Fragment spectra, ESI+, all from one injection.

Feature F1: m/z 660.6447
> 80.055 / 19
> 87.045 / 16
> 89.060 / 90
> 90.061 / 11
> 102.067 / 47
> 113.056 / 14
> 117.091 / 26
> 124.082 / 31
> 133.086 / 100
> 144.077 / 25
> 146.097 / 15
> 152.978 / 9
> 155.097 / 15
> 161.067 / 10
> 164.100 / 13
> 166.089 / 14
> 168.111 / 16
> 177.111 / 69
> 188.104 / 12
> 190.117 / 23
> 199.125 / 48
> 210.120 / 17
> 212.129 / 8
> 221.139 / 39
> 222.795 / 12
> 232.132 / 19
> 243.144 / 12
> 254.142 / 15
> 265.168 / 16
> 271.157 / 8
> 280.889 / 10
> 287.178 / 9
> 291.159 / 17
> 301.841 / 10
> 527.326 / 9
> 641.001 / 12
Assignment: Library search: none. Formula: undetermined. By mass alone: 146.097 C10H12N+, 89.060 C4H9O2+, 87.045 C4H7O2+. Possible markers: 89.060 (polyethylene glycol unit). RT = 4.1 min

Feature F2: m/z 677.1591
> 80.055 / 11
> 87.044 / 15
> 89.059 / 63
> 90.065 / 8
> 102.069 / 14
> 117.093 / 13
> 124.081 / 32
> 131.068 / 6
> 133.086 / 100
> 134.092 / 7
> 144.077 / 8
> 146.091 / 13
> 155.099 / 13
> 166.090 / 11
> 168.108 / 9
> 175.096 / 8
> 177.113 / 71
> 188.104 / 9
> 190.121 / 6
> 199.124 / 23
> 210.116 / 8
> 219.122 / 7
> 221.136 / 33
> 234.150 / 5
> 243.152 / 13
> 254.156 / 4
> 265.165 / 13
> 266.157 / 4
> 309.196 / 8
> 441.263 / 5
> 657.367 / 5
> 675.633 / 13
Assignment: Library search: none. Formula: undetermined. By mass alone: 146.091 C5H12N3O2+, 89.059 C4H9O2+, 87.044 C4H7O2+. Possible markers: 89.059 (polyethylene glycol unit). RT = 4.1 min

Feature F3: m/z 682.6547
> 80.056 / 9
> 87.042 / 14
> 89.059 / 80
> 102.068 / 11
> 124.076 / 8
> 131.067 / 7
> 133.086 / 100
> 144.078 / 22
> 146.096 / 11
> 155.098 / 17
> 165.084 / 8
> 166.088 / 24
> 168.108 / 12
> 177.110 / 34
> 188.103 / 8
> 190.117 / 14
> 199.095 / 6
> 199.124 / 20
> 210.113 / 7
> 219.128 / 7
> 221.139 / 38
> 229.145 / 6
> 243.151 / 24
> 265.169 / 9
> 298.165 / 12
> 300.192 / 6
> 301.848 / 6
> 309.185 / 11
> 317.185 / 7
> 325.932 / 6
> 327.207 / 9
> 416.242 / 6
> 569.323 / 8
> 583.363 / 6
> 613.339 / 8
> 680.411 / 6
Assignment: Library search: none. Formula: undetermined. By mass alone: 124.076 C7H10NO+, 89.059 C4H9O2+. Possible markers: 89.059 (polyethylene glycol unit). RT = 4.1 min

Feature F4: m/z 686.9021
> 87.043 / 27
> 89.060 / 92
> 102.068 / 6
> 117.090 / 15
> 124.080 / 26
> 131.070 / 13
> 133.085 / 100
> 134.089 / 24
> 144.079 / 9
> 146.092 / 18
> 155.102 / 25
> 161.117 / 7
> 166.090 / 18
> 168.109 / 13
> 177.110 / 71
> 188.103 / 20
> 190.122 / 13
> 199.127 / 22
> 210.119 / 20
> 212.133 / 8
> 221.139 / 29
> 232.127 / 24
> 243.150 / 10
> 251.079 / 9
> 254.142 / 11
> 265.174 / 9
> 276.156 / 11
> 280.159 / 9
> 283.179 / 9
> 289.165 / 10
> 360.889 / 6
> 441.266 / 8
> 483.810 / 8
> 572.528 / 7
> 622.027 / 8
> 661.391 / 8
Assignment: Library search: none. Formula: undetermined. By mass alone: 89.060 C4H9O2+, 87.043 C4H7O2+. Possible markers: 89.060 (polyethylene glycol unit). RT = 4.1 min

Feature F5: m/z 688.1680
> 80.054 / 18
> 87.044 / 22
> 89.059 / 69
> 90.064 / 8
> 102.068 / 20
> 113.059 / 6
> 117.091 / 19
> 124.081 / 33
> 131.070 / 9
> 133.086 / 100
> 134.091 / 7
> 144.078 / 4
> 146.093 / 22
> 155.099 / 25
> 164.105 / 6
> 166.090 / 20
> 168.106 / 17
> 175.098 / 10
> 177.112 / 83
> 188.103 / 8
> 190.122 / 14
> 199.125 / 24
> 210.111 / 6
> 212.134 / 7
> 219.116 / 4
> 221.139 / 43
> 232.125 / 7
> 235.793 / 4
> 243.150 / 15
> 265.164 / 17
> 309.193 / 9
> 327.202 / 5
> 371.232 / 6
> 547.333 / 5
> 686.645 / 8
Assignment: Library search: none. Formula: undetermined. By mass alone: 89.059 C4H9O2+, 87.044 C4H7O2+. Possible markers: 89.059 (polyethylene glycol unit). RT = 4.1 min

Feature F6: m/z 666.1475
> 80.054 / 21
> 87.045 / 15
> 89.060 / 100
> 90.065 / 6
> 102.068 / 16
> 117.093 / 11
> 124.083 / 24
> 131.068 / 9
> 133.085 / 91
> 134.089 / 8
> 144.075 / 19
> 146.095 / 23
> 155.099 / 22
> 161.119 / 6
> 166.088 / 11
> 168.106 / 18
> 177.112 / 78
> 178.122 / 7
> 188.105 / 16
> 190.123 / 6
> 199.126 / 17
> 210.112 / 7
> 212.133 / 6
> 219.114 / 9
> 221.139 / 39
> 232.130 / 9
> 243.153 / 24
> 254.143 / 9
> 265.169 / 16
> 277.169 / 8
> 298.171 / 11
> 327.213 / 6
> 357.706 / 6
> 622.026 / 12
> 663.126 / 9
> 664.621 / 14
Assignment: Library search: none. Formula: undetermined. By mass alone: 89.060 C4H9O2+, 87.045 C4H7O2+. Possible markers: 89.060 (polyethylene glycol unit). RT = 4.1 min

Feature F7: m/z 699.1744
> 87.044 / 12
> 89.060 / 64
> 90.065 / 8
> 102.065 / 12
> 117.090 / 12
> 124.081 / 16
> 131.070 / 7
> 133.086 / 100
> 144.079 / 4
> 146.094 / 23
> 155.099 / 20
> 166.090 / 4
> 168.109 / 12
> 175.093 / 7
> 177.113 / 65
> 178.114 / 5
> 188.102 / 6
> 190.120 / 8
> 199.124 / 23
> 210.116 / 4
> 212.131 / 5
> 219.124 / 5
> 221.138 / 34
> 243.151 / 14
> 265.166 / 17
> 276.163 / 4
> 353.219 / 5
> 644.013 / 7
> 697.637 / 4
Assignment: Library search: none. Formula: undetermined. By mass alone: 89.060 C4H9O2+, 87.044 C4H7O2+. Possible markers: 89.060 (polyethylene glycol unit). RT = 4.1 min

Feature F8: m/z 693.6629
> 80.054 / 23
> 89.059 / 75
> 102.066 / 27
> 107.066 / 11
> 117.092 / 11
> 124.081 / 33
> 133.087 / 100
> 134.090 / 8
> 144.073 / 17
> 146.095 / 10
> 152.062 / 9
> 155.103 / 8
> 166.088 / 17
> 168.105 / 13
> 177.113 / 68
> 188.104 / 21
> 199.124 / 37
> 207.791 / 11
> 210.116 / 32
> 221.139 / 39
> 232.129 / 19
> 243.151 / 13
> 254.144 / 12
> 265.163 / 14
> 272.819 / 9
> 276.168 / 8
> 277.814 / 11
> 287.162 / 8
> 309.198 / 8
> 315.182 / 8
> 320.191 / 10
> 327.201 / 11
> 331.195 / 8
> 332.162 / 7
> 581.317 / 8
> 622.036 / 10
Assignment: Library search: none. Formula: undetermined. By mass alone: 133.087 C6H13O3+, 89.059 C4H9O2+. Possible markers: 133.087 (polyethylene glycol unit), 89.059 (polyethylene glycol unit). RT = 4.1 min

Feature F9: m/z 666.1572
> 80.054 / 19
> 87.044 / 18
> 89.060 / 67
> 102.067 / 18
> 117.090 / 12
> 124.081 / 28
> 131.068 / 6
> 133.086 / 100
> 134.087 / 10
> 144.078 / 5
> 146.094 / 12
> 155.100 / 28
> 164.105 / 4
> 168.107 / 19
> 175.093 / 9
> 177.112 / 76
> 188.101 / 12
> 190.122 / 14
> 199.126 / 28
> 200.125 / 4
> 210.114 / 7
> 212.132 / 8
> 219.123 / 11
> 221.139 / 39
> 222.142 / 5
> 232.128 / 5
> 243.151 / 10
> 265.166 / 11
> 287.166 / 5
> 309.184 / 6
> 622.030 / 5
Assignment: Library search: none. Formula: undetermined. By mass alone: 89.060 C4H9O2+, 87.044 C4H7O2+. Possible markers: 89.060 (polyethylene glycol unit). RT = 4.1 min

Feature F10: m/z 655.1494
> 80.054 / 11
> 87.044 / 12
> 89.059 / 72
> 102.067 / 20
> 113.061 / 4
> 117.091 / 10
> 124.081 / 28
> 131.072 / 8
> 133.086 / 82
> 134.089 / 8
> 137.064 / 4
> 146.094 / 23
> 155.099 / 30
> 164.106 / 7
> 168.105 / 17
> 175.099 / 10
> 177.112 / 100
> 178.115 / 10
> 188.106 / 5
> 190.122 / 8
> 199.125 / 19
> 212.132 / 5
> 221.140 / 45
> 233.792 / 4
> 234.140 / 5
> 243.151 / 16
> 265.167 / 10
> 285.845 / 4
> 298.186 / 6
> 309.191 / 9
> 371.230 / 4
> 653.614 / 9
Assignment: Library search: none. Formula: undetermined. By mass alone: 89.059 C4H9O2+, 87.044 C4H7O2+. Possible markers: 89.059 (polyethylene glycol unit). RT = 4.1 min

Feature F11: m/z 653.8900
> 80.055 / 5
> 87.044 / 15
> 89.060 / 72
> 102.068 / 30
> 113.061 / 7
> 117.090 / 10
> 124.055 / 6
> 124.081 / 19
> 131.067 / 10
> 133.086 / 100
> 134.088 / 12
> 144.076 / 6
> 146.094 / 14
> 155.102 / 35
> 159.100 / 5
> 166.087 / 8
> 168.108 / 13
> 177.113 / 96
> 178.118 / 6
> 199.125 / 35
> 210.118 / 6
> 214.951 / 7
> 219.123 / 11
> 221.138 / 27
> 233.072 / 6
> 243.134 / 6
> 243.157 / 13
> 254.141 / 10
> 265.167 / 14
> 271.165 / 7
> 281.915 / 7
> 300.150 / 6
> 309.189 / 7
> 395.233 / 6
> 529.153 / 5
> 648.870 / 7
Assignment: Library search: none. Formula: undetermined. By mass alone: 89.060 C4H9O2+, 87.044 C4H7O2+. Possible markers: 89.060 (polyethylene glycol unit). RT = 4.1 min

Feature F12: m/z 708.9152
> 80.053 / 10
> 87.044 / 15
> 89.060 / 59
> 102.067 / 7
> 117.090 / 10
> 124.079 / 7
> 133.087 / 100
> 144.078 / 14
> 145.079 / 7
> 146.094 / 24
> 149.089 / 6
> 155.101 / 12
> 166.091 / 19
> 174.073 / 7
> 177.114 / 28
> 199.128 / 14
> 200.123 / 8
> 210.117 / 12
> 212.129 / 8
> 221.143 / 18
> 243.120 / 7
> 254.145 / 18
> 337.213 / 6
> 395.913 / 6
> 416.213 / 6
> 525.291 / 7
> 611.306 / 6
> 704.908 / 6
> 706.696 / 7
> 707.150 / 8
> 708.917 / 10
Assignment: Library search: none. Formula: undetermined. By mass alone: 89.060 C4H9O2+, 87.044 C4H7O2+. Possible markers: 89.060 (polyethylene glycol unit). RT = 4.1 min

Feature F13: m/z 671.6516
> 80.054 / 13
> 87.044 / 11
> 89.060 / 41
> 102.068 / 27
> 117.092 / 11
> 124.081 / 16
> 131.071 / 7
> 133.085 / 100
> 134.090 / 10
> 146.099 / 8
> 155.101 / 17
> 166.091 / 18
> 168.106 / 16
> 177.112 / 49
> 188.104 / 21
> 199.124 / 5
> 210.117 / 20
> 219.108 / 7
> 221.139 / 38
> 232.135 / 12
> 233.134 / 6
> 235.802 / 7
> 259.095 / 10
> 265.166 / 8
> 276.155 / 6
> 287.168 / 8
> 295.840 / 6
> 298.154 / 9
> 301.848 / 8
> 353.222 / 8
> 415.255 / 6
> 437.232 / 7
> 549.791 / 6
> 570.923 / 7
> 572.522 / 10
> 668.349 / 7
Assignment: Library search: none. Formula: undetermined. By mass alone: 117.092 C6H13O2+, 89.060 C4H9O2+, 87.044 C4H7O2+. Possible markers: 89.060 (polyethylene glycol unit). RT = 4.1 min

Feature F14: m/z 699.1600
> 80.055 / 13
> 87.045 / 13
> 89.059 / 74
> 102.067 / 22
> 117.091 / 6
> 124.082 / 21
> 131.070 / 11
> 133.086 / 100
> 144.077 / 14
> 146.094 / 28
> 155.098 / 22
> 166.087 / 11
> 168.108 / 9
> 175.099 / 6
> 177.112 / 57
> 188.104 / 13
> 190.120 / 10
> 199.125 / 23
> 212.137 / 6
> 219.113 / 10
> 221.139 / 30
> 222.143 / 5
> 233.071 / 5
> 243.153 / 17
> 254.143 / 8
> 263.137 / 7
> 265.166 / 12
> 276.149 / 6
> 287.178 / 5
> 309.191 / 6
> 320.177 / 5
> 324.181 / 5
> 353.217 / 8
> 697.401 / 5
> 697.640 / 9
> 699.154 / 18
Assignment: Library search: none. Formula: undetermined. By mass alone: 89.059 C4H9O2+, 87.045 C4H7O2+. Possible markers: 89.059 (polyethylene glycol unit). RT = 4.1 min

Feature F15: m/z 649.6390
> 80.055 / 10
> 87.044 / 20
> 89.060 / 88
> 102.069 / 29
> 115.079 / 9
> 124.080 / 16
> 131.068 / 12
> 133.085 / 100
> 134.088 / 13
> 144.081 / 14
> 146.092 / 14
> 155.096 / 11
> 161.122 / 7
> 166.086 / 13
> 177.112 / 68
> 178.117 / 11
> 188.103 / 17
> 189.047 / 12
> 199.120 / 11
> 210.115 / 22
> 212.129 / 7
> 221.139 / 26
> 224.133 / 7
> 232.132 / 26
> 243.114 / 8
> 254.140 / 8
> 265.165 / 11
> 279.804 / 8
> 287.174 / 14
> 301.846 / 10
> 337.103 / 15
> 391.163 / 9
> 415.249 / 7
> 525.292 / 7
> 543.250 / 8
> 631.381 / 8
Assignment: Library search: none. Formula: undetermined. By mass alone: 144.081 C10H10N+, 89.060 C4H9O2+, 87.044 C4H7O2+. Possible markers: 89.060 (polyethylene glycol unit). RT = 4.1 min

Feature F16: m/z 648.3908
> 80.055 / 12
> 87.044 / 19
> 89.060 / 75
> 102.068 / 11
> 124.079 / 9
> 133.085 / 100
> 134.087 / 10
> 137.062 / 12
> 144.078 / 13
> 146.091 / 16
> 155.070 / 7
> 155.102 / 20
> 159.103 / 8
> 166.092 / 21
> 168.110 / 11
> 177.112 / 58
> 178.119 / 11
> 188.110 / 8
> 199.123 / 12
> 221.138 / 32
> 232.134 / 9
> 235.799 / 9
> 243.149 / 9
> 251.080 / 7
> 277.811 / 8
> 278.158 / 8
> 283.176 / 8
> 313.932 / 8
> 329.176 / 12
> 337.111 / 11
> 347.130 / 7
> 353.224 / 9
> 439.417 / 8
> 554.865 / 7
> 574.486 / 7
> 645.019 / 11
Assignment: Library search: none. Formula: undetermined. By mass alone: 89.060 C4H9O2+, 87.044 C4H7O2+. Possible markers: 89.060 (polyethylene glycol unit). RT = 4.1 min

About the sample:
Organism or sample type: Homo sapiens
Acquired on: impact
Study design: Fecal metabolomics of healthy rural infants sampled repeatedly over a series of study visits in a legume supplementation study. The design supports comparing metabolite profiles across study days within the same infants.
Time: day 24
Material: feces
Clinical group: healthy
Extract: ethanol-water (9:1)
Method: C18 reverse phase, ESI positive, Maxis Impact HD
Dataset: Malawi Legume Study
Keywords: Stool, metabolomics
